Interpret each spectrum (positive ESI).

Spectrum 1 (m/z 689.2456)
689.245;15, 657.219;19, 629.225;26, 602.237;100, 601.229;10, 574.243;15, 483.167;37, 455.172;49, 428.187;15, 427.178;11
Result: Ion formula probably C35H37N4O11+. CE 27.5.
Annotated peaks: 427.178 C25H23N4O3+; 428.187 C27H26NO4+; 601.229 C32H33N4O8+ (loss of C3H4O3); 629.225 C33H33N4O9+ (loss of C2H4O2); 657.219 C34H33N4O10+ (loss of CH4O); 689.245 C35H37N4O11+ precursor

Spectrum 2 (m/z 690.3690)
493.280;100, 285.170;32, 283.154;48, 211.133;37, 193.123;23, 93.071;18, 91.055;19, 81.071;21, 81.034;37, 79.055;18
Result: Tentatively the lipid MGDG 24:5;O4 (C33H52O14, [M+NH4]+). CE 27.5.
Annotated peaks: 79.055 C6H7+; 81.034 C5H5O+; 81.071 C6H9+; 91.055 C7H7+; 93.071 C7H9+; 193.123 C12H17O2+; 211.133 C12H19O3+; 283.154 C15H23O5+; 285.170 C15H25O5+; 493.280 C27H41O8+ (loss of C6H15NO6)

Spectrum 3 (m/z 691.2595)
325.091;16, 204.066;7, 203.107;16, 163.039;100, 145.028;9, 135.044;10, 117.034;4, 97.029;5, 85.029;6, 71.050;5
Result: Ion formula probably C34H43O15+. CE 27.5.
Annotated peaks: 71.050 C4H7O+; 85.029 C4H5O2+; 97.029 C5H5O2+; 117.034 C8H5O+; 135.044 C8H7O2+; 145.028 C9H5O2+; 163.039 C9H7O3+; 203.107 C13H15O2+

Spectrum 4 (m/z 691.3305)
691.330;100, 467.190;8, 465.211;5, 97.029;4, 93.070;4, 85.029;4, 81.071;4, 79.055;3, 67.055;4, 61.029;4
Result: Small ions: 97.029 C5H5O2+, 93.070 C7H9+, 85.029 C4H5O2+. No confident formula. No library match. CE 27.5.

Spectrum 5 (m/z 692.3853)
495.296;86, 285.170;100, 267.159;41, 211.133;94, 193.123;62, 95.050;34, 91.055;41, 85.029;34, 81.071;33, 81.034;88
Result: Tentatively the lipid MGDG 24:4;O4 (C33H54O14, [M+NH4]+). CE 27.5.
Annotated peaks: 81.034 C5H5O+; 81.071 C6H9+; 85.029 C4H5O2+; 91.055 C7H7+; 95.050 C6H7O+; 193.123 C12H17O2+; 211.133 C12H19O3+; 267.159 C15H23O4+; 285.170 C15H25O5+; 495.296 C27H43O8+ (loss of C6H15NO6)

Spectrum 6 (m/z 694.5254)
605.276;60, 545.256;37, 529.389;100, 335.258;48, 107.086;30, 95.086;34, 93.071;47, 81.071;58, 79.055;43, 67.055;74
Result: Small ions: 107.086 C8H11+, 95.086 C7H11+, 93.071 C7H9+. No confident formula. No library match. CE 27.5.

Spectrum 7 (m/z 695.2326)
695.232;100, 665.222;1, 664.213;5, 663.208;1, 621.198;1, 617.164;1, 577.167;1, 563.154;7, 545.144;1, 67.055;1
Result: Neutral losses: CH2O to 665.222, CH4O to 663.208. Candidate ion formulas, none certain: C34H40NaO14+ 0.17. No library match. CE 27.5.

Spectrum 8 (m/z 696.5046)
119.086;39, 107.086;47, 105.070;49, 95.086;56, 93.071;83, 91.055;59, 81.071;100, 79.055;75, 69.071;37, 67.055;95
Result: Small ions: 119.086 C9H11+, 107.086 C8H11+, 105.070 C8H9+, 95.086 C7H11+, 93.071 C7H9+, 91.055 C7H7+. No confident formula. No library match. CE 27.5.

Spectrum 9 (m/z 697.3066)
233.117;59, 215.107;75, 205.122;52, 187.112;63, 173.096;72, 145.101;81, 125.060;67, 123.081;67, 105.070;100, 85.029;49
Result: Ion formula probably C34H49O15+. CE 27.5.
Annotated peaks: 85.029 C4H5O2+; 105.070 C8H9+; 123.081 C8H11O+; 125.060 C7H9O2+; 145.101 C11H13+; 173.096 C12H13O+; 187.112 C13H15O+; 205.122 C13H17O2+; 215.107 C14H15O2+; 233.117 C14H17O3+

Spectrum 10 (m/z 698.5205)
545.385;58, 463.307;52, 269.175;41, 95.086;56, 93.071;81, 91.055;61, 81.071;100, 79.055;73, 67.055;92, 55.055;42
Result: Small ions: 95.086 C7H11+, 93.071 C7H9+, 91.055 C7H7+, 81.071 C6H9+. No confident formula. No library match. CE 27.5.

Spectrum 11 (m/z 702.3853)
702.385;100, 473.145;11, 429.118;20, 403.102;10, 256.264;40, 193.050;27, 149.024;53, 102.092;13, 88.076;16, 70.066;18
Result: Candidate ion formulas, none certain: C38H56NO11+ 0.54. Under C38H56NO11+: fragments: 473.145 C24H25O10+, 429.118 C22H21O9+, 403.102 C20H19O9+, 256.264 C16H34NO+, 193.050 C10H9O4+, 149.024 C8H5O3+, 102.092 C5H12NO+, 88.076 C4H10NO+, 70.066 C4H8N+. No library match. CE 27.5.

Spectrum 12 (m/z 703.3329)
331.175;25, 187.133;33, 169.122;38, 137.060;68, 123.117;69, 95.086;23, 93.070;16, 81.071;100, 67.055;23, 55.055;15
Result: Candidate ion formulas, none certain: C37H51O13+ 0.61. Top candidate: [M+H]+ of C37H50O13. Under C37H51O13+: peaks explained: 331.175 C16H27O7+, 187.133 C10H19O3+, 169.122 C10H17O2+, 137.060 C8H9O2+, 123.117 C9H15+, 95.086 C7H11+, 93.070 C7H9+, 81.071 C6H9+, 67.055 C5H7+, 55.055 C4H7+. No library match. CE 27.5.

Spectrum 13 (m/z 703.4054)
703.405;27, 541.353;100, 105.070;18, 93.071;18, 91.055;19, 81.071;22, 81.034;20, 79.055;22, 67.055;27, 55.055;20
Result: Neutral losses: C6H10O5 to 541.353. Candidate ion formulas, none certain: C39H59O11+ 0.81. Top candidate: [M+H]+ of C39H58O11. Under C39H59O11+: peaks explained: 541.353 C33H49O6+, 105.070 C8H9+, 93.071 C7H9+, 91.055 C7H7+, 81.071 C6H9+, 81.034 C5H5O+, 79.055 C6H7+, 67.055 C5H7+, 55.055 C4H7+. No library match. CE 27.5.

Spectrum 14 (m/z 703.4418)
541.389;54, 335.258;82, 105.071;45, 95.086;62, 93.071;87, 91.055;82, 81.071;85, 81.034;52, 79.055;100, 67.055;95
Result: Neutral losses: C6H10O5 to 541.389. Small ions: 105.071 C8H9+, 95.086 C7H11+, 93.071 C7H9+, 91.055 C7H7+, 81.071 C6H9+, 81.034 C5H5O+. No confident formula. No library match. CE 27.5.

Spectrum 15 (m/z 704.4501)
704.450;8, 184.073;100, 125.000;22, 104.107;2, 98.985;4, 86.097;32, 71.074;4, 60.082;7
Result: Tentatively the lipid PC 28:3;O2 (C36H66NO10P, [M+H]+). CE 27.5.
Annotated peaks: 60.082 C3H10N+; 86.097 C5H12N+; 125.000 C2H6O4P+; 184.073 C5H15NO4P+; 704.450 C36H67NO10P+ precursor

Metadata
Study organism: Forsythia viridissima
MS platform: Q Exactive
Title: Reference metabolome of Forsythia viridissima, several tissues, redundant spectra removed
